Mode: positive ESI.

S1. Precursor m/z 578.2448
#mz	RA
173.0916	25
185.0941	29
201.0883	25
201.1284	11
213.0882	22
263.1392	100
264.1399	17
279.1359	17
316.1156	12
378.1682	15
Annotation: Tentative composition C26H44NO9S2+. A better scan would help confirm this. tR 184 s.

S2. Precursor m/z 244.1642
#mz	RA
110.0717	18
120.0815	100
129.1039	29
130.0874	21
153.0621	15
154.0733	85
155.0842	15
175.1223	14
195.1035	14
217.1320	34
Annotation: No confident match or formula. tR 185 s.

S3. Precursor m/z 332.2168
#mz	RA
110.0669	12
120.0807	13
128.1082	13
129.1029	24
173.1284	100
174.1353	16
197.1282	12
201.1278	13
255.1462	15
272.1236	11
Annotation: Tentative composition C15H30N3O5+. (p = 0.54). tR 186 s.
Chance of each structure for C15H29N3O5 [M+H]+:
  Thr-Val-Leu, CC(C)CC(NC(=O)C(NC(=O)C(N)C(C)O)C(C)C)C(=O)O: 0.15
  Ser-Ile-Ile, CCC(C)C(NC(=O)C(NC(=O)C(N)CO)C(C)CC)C(=O)O: 0.09
  Ser-Leu-Leu, CC(C)CC(NC(=O)C(CC(C)C)NC(=O)C(N)CO)C(=O)O: 0.09
  Ser-Leu-Ile, CCC(C)C(NC(=O)C(CC(C)C)NC(=O)C(N)CO)C(=O)O: 0.05
  Thr-Val-Ile, CCC(C)C(NC(=O)C(NC(=O)C(N)C(C)O)C(C)C)C(=O)O: 0.05
  none of these: 0.57
Fragment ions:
  120.0807 C8H10N+
  129.1029 C6H13N2O+
  173.1284 C8H17N2O2+
  197.1282 C10H17N2O2+
  201.1278 C14H17O+
  255.1462 C13H21NO4+•

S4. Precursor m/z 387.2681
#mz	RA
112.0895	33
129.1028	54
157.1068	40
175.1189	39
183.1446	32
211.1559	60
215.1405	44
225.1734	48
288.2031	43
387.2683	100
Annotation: Small ions: 129.1028 C6H13N2O+. tR 188 s.

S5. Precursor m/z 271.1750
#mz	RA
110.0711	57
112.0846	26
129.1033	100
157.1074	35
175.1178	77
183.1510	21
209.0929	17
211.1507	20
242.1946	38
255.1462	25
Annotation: Small ions: 129.1033 C6H13N2O+. Formula candidates: C12H23N4O3+ (56% of fragment height). tR 189 s.

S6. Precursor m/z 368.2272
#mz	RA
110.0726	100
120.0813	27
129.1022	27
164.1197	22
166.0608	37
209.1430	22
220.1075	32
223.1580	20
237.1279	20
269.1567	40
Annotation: Tentative composition C17H30N5O4+. (p = 0.80). tR 190 s.
Chance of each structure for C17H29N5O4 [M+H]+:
  CC(C)CC(NC(=O)C(Cc1cnc[nH]1)NC(=O)C(N)C(C)C)C(=O)O: 0.15
  CCC(C)C(NC(=O)C(N)Cc1cnc[nH]1)C(=O)NC(C(=O)O)C(C)C: 0.11
  CC(C)CC(N)C(=O)NC(Cc1cnc[nH]1)C(=O)NC(C(=O)O)C(C)C: 0.07
  CCC(C)C(NC(=O)C(Cc1cnc[nH]1)NC(=O)C(N)C(C)C)C(=O)O: 0.07
  CC(C)CC(NC(=O)C(N)Cc1cnc[nH]1)C(=O)NC(C(=O)O)C(C)C: 0.06
  none of these: 0.54
Fragment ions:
  120.0813 C8H10N+
  129.1022 C6H13N2O+
  164.1197 C11H16O+•
  166.0608 C7H8N3O2+
  220.1075 C11H14N3O2+
  223.1580 C13H21NO2+•

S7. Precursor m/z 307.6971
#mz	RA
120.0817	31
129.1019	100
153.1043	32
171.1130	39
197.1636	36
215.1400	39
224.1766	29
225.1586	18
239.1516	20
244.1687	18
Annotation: No confident match or formula. tR 191 s.

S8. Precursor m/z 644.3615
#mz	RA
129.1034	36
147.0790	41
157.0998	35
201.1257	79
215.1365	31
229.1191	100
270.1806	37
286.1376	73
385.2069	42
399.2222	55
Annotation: Small ions: 129.1034 C6H13N2O+. tR 193 s.

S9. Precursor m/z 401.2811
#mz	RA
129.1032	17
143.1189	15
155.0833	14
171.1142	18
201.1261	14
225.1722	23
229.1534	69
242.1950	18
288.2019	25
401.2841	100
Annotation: Small ions: 143.1189 C7H15N2O+, 129.1032 C6H13N2O+. tR 195 s.

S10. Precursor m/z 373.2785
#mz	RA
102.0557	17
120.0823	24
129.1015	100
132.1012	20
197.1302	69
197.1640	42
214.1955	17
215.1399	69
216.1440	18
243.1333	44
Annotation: Tentative composition C18H37N4O4+. A better scan would help confirm this. (p = 0.86). tR 196 s.
Chance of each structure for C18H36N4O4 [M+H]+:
  Lys-Ile-Ile, CCC(C)C(NC(=O)C(NC(=O)C(N)CCCCN)C(C)CC)C(=O)O: 0.08
  Lys-Leu-Leu, CC(C)CC(NC(=O)C(CC(C)C)NC(=O)C(N)CCCCN)C(=O)O: 0.08
  Lys-Ile-Leu, CCC(C)C(NC(=O)C(N)CCCCN)C(=O)NC(CC(C)C)C(=O)O: 0.06
  Ile-Lys-Ile, CCC(C)C(N)C(=O)NC(CCCCN)C(=O)NC(C(=O)O)C(C)CC: 0.06
  Lys-Leu-Ile, CCC(C)C(NC(=O)C(CC(C)C)NC(=O)C(N)CCCCN)C(=O)O: 0.05
  none of these: 0.67
Fragment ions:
  102.0557 C4H8NO2+
  129.1015 C6H13N2O+
  132.1012 C6H14NO2+
  197.1640 C11H21N2O+
  215.1399 C10H19N2O3+
  243.1333 C11H19N2O4+

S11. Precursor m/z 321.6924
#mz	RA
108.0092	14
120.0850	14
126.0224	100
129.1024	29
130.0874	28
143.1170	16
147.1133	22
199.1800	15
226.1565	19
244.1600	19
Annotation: No annotation. tR 201 s.

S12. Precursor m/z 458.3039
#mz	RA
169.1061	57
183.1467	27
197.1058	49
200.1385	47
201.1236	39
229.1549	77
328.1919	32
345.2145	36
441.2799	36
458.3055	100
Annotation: Mass differences fit NH3 to 441.2799. tR 202 s.

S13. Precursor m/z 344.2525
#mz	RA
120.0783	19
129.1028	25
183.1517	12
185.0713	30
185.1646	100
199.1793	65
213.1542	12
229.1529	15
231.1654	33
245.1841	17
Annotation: Tentatively Val-Leu-Ile, CCC(C)C(NC(=O)C(CC(C)C)NC(=O)C(N)C(C)C)C(=O)O or a related isomer (C17H33N3O4, [M+H]+). (p = 0.50). tR 204 s.
Chance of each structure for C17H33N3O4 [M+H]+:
  Val-Ile-Ile, CCC(C)C(NC(=O)C(NC(=O)C(N)C(C)C)C(C)CC)C(=O)O: 0.23
  Val-Leu-Ile, CCC(C)C(NC(=O)C(CC(C)C)NC(=O)C(N)C(C)C)C(=O)O: 0.12
  Leu-Val-Ile, CCC(C)C(NC(=O)C(NC(=O)C(N)CC(C)C)C(C)C)C(=O)O: 0.04
  Ile-Val-Ile, CCC(C)C(N)C(=O)NC(C(=O)NC(C(=O)O)C(C)CC)C(C)C: 0.04
  Ile-Ile-Val, CCC(C)C(N)C(=O)NC(C(=O)NC(C(=O)O)C(C)C)C(C)CC: 0.03
  none of these: 0.54
Fragment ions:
  129.1028 C6H13N2O+
  185.1646 C10H21N2O+
  199.1793 C11H23N2O+
  229.1529 C11H21N2O3+
  245.1841 C12H25N2O3+ loss of C5H9NO

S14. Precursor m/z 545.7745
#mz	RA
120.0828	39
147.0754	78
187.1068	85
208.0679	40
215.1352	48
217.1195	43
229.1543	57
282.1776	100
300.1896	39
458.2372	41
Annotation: Small ions: 147.0754 C5H11N2O3+. tR 205 s.

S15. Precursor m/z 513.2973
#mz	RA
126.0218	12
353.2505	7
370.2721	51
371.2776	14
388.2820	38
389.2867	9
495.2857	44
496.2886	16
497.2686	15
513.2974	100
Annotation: Tentative composition C26H45N2O6S+. (p = 0.65). tR 209 s.
Fragment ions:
  126.0218 C2H8NO3S+
  353.2505 C21H37O2S+
  370.2721 C24H36NO2+
  495.2857 C26H43N2O5S+ loss of H2O
  497.2686 C25H41N2O6S+ loss of CH4
  513.2974 C26H45N2O6S+ precursor

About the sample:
Source given for the study: animalia
Instrument: maXis
Preparation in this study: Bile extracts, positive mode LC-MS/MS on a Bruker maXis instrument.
Material: gallbladder
Method: positive mode LC-MS/MS, maXis
Title: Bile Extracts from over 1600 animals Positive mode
